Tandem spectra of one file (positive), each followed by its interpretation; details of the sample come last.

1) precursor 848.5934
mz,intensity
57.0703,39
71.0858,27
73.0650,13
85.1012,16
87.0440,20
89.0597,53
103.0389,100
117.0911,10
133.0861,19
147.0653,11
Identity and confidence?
Likely formula C41H82O16 ([M+NH4]+, ion C41H86NO16+). Estimated probability 0.77. RT = 6.1 min.
Fragment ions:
  147.0653: C6H11O4+
  133.0861: C6H13O3+
  117.0911: C6H13O2+
  103.0389: C4H7O3+
  89.0597: C4H9O2+
  87.0440: C4H7O2+
  85.1012: C6H13+
  73.0650: C4H9O+
  71.0858: C5H11+
  57.0703: C4H9+
Ranked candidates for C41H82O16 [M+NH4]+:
  CCCCCCCCCCCCCOCCOCCOCCOCCOCCOCCOCCOCCOCCOCCOCCOCCOCCOCC(=O)O (in silico): 0.09
  CCCCCCCCCCCCCOC(=O)COCCOCCOCCOCCOCCOCCOCCOCCOCCOCCOCCOCCOCCO (in silico): 0.03
  something else: 0.88

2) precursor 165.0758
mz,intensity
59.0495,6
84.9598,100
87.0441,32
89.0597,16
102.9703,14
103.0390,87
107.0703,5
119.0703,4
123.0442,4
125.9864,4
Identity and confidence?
Likely formula C6H12O5 ([M+H]+, ion C6H13O5+). Estimated probability 0.93. RT = 0.4 min.
Fragment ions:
  119.0703: C5H11O3+
  107.0703: C4H11O3+
  103.0390: C4H7O3+
  89.0597: C4H9O2+
  87.0441: C4H7O2+
  59.0495: C3H7O+

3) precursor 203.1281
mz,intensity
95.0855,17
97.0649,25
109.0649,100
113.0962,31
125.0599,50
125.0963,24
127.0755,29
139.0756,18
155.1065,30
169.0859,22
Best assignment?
Likely formula C10H18O4 ([M+H]+, ion C10H19O4+). Estimated probability 0.88. RT = 0.8 min.
Fragment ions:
  169.0859: C9H13O3+
  155.1065: C9H15O2+
  139.0756: C8H11O2+
  127.0755: C7H11O2+
  125.0963: C8H13O+
  125.0599: C7H9O2+
  113.0962: C7H13O+
  109.0649: C7H9O+
  97.0649: C6H9O+
  95.0855: C7H11+

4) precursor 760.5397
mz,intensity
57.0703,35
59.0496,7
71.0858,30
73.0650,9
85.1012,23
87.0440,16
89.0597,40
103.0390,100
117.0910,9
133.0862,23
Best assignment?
Tentatively CCCCCCCCCCCCCOCCOCCOCCOCCOCCOCCOCCOCCOCCOCCOCCOCC(=O)O or a related isomer (C37H74O14, [M+NH4]+). Estimated probability 0.57. RT = 6.1 min.
Fragment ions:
  133.0862: C6H13O3+
  117.0910: C6H13O2+
  103.0390: C4H7O3+
  89.0597: C4H9O2+
  87.0440: C4H7O2+
  85.1012: C6H13+
  73.0650: C4H9O+
  71.0858: C5H11+
  59.0496: C3H7O+
  57.0703: C4H9+
Ranked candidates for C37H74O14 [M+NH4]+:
  CCCCCCCCCCCCCOCCOCCOCCOCCOCCOCCOCCOCCOCCOCCOCCOCC(=O)O: 0.57
  something else: 0.43

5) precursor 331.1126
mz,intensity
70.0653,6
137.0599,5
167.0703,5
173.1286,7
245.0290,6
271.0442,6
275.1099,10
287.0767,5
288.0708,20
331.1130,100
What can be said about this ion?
Low-mass fragments fit 173.1286 C8H17N2O2+, 167.0703 C9H11O3+, 137.0599 C8H9O2+, 70.0653 C4H8N+. Often a marker: 70.0653 (proline immonium); isomers are possible. No formula scored well. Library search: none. RT = 2.1 min

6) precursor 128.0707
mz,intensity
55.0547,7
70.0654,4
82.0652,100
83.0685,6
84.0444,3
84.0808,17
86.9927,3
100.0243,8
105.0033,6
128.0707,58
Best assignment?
Likely formula C6H9NO2 ([M+H]+, ion C6H10NO2+). Estimated probability 0.82. RT = 0.3 min.
Fragment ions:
  128.0707: C6H10NO2+ precursor
  84.0808: C5H10N+
  82.0652: C5H8N+
  55.0547: C4H7+

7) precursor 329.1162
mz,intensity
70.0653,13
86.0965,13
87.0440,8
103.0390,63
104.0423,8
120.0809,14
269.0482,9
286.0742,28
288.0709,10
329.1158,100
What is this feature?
Composition C17H18ClN4O+; not identified further. A better scan would help confirm this. RT = 2.2 min

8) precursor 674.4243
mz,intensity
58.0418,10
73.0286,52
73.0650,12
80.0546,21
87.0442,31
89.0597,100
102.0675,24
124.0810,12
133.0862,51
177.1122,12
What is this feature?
Low-mass fragments fit 133.0862 C6H13O3+, 89.0597 C4H9O2+, 87.0442 C4H7O2+, 73.0650 C4H9O+, 73.0286 C3H5O2+. Often a marker: 133.0862 (polyethylene glycol unit), 89.0597 (polyethylene glycol unit); isomers are possible. Tentative formulas, best first: C31H65NO12P+ (score 0.15, explains 78%). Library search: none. RT = 4.1 min

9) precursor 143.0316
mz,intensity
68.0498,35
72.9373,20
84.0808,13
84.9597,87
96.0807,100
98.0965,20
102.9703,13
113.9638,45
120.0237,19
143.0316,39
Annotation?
No formula scored well. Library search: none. RT = 0.3 min

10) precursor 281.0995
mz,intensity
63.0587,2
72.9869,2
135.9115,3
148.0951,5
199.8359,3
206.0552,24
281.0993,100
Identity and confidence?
Ion formula probably C12H18NaO6+. Another ion of the same compound would help confirm this. Estimated probability 0.66. RT = 2.0 min.
Fragment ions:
  281.0993: C12H18NaO6+ precursor
  206.0552: C9H11NaO4+•

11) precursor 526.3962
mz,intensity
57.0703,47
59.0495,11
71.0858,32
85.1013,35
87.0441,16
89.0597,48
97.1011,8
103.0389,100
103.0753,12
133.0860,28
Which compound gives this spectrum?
Tentatively CCCCCCCCCCCCOCCOCCOCCOCCOCCOCCOCC(=O)O or a related isomer (C26H52O9, [M+NH4]+). Estimated probability 0.61. RT = 5.7 min.
Fragment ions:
  133.0860: C6H13O3+
  103.0753: C5H11O2+
  103.0389: C4H7O3+
  97.1011: C7H13+
  89.0597: C4H9O2+
  87.0441: C4H7O2+
  85.1013: C6H13+
  71.0858: C5H11+
  59.0495: C3H7O+
  57.0703: C4H9+
Ranked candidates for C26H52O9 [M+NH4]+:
  CCCCCCCCCCCCOCCOCCOCCOCCOCCOCCOCC(=O)O: 0.61
  CCCCCCCCOCCOCCOCCOCCOCCOCCOCC(=O)OC(C)(C)C: 0.05
  something else: 0.34

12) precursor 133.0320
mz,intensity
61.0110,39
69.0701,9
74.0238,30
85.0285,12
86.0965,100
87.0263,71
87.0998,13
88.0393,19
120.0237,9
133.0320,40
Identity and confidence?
Neutral losses: CH2O2 to 87.0263, CH4S to 85.0285. Low-mass fragments fit 85.0285 C4H5O2+, 69.0701 C5H9+. No formula scored well. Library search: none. RT = 0.3 min

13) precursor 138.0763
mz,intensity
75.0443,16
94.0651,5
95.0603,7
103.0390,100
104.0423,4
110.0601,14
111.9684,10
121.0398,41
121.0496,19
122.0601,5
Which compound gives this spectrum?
Ion formula probably C4H12NO4+. Estimated probability 0.68. RT = 0.3 min.
Fragment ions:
  121.0496: C4H9O4+
  103.0390: C4H7O3+
  75.0443: C3H7O2+

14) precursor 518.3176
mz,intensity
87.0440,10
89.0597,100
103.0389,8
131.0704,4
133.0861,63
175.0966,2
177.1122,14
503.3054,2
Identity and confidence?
Likely formula C22H44O12 ([M+NH4]+, ion C22H48NO12+). Estimated probability 0.86. RT = 2.6 min.
Fragment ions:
  177.1122: C8H17O4+
  133.0861: C6H13O3+
  131.0704: C6H11O3+
  103.0389: C4H7O3+
  89.0597: C4H9O2+
  87.0440: C4H7O2+
Ranked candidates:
  COC(=O)CCOCCOCCOCCOCCOCCOCCOCCOCCOCCO as [M+NH4]+: 0.23
  NOCCOCCOCCOCCOCCOCCOCCOCCOCCOCCOCCO as [M+H]+: 0.22
  something else: 0.55

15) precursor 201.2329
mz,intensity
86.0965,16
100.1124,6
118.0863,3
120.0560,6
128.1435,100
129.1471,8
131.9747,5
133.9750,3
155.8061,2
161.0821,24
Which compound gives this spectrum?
Likely formula C12H28N2 ([M+H]+, ion C12H29N2+). Estimated probability 0.80. RT = 8.3 min.
Fragment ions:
  128.1435: C8H18N+
  100.1124: C6H14N+
  86.0965: C5H12N+
Ranked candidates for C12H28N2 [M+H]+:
  N,N,N',N'-tetraethylbutane-1,4-diamine, CCN(CC)CCCCN(CC)CC: 0.25
  something else: 0.75

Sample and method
Sample origin: Homo sapiens
Acquired on: Q Exactive
Study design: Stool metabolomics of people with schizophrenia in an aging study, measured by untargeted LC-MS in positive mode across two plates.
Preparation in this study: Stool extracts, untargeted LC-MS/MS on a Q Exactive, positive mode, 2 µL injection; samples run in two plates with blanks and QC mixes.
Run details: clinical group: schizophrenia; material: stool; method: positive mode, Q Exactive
Study: Schizophrenia and aging study
